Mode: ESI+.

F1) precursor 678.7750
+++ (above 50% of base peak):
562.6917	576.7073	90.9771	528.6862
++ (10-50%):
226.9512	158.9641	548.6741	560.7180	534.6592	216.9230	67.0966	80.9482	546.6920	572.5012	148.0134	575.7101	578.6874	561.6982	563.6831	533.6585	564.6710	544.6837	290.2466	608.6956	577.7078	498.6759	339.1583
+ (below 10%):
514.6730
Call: Reads as inorganic or metal-containing ion. Confidence 0.80. tR 75.7 min.

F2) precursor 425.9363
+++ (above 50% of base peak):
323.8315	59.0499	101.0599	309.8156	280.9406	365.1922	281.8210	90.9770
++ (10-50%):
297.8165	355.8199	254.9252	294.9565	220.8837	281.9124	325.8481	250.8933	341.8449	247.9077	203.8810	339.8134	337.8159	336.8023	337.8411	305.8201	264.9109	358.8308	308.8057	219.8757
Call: Reads as inorganic or metal-containing ion. Confidence 0.80. tR 75.7 min.

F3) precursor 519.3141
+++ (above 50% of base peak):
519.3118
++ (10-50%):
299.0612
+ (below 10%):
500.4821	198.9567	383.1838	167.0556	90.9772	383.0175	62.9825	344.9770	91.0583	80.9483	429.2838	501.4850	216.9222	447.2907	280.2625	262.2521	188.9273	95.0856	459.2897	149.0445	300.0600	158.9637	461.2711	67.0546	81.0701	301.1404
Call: Fragments with one fitting formula: 95.0856 C7H11+, 81.0701 C6H9+, 67.0546 C5H7+. tR 75.7 min.

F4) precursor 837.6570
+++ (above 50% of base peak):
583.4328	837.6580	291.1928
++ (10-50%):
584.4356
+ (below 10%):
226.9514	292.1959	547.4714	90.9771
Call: Best ion formula, uncertain: C51H90NaO7+. tR 75.7 min.
Fragment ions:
291.1928 C16H28NaO3+
547.4714 C33H64NaO4+
583.4328 C35H60NaO5+
837.6580 C51H90NaO7+ (precursor)

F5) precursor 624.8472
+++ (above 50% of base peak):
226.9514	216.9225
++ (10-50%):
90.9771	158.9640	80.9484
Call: Reads as inorganic or metal-containing ion. Confidence 0.80. tR 75.7 min.

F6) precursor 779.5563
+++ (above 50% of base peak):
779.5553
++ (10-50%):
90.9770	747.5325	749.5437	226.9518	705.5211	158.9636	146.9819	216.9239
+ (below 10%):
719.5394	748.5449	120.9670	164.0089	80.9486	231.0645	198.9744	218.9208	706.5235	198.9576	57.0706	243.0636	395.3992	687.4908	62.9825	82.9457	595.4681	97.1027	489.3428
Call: Precursor loses CH4O to 747.5325, C2H4O2 to 719.5394. Fragments with one fitting formula: 57.0706 C4H9+. tR 75.8 min.

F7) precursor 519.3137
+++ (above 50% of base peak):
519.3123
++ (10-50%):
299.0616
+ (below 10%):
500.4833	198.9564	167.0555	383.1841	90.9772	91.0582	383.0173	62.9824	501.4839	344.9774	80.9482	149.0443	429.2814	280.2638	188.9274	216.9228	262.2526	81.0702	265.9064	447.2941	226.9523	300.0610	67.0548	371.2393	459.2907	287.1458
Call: Fragments with one fitting formula: 81.0702 C6H9+, 67.0548 C5H7+. tR 75.8 min.

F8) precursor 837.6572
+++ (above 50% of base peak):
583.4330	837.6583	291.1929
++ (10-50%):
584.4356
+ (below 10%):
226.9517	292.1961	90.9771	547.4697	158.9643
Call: Best ion formula, uncertain: C51H90NaO7+. tR 75.8 min.
Fragment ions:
291.1929 C16H28NaO3+
547.4697 C33H64NaO4+
583.4330 C35H60NaO5+
837.6583 C51H90NaO7+ (precursor)

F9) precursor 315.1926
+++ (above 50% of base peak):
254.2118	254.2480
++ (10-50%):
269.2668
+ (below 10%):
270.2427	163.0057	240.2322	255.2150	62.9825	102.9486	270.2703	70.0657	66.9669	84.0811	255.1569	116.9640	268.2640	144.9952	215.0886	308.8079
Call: Fragments with one fitting formula: 84.0811 C5H10N+, 70.0657 C4H8N+. tR 75.8 min.

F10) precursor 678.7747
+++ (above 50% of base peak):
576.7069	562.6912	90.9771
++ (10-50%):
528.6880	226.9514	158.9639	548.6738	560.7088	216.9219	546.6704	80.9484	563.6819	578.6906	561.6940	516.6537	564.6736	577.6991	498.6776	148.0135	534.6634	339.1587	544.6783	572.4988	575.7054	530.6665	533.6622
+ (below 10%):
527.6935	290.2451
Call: Reads as inorganic or metal-containing ion. Confidence 0.80. tR 75.8 min.

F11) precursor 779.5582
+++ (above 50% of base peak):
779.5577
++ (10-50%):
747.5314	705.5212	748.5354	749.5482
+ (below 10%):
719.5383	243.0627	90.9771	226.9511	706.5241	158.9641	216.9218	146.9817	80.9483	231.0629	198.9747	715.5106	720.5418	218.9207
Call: Precursor loses CH2O to 749.5482, C2H4O2 to 719.5383. tR 75.9 min.

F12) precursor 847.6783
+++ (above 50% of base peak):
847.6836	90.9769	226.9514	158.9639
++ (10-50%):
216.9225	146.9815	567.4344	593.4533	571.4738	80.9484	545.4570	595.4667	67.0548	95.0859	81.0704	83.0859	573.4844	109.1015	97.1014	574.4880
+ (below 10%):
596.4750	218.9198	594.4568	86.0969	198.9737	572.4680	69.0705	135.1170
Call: The ion is C53H92NaO6+. tR 75.9 min.

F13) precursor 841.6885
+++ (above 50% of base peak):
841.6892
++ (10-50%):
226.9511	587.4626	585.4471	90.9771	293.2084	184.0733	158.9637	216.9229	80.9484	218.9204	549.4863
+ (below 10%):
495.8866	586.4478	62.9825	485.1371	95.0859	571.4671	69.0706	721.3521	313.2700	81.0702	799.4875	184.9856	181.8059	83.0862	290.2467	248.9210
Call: Fragments with one fitting formula: 95.0859 C7H11+, 83.0862 C6H11+, 81.0702 C6H9+, 69.0706 C5H9+. tR 75.9 min.

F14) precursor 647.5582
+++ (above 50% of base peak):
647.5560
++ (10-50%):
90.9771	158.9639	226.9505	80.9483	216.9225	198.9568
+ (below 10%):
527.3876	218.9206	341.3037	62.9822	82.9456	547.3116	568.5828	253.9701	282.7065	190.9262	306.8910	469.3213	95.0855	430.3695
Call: Reads as inorganic or metal-containing ion. Confidence 0.80. tR 75.9 min.

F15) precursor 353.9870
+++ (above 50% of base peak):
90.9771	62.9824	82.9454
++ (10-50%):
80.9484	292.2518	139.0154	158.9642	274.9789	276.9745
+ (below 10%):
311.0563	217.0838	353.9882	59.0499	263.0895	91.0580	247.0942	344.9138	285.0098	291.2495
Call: Reads as inorganic or metal-containing ion. Confidence 0.80. tR 75.9 min.

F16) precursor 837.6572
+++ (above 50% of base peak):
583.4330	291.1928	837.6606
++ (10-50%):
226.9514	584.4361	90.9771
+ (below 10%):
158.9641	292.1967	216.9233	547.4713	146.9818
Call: Best ion formula, uncertain: C51H90NaO7+. tR 75.9 min.
Fragment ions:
291.1928 C16H28NaO3+
547.4713 C33H64NaO4+
583.4330 C35H60NaO5+
837.6606 C51H90NaO7+ (precursor)

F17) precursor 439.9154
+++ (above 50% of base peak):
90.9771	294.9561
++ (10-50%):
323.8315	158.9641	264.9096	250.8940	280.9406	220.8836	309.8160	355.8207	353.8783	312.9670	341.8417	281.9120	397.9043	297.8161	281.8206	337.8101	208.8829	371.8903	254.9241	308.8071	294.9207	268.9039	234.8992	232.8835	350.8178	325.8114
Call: Reads as inorganic or metal-containing ion. Confidence 0.80. tR 75.9 min.

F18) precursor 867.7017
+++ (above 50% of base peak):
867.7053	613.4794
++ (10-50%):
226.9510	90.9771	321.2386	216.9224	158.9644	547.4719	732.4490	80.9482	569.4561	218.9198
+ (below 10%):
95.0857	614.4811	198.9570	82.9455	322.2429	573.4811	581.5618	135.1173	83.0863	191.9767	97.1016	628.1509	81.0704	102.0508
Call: The ion is C53H96NaO7+. tR 76.0 min.

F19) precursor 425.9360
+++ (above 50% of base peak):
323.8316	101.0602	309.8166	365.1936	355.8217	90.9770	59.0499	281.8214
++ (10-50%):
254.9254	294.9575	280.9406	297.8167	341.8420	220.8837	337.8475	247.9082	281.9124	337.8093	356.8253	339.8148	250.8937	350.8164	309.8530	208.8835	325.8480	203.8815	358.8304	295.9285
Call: Reads as inorganic or metal-containing ion. Confidence 0.80. tR 76.0 min.

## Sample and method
Organism or sample type: Bathymodiolus azoricus
Acquired on: Q Exactive
Preparation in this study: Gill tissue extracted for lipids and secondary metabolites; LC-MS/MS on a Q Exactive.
Material: gill tissue
Data set: Bathymodiolus comp
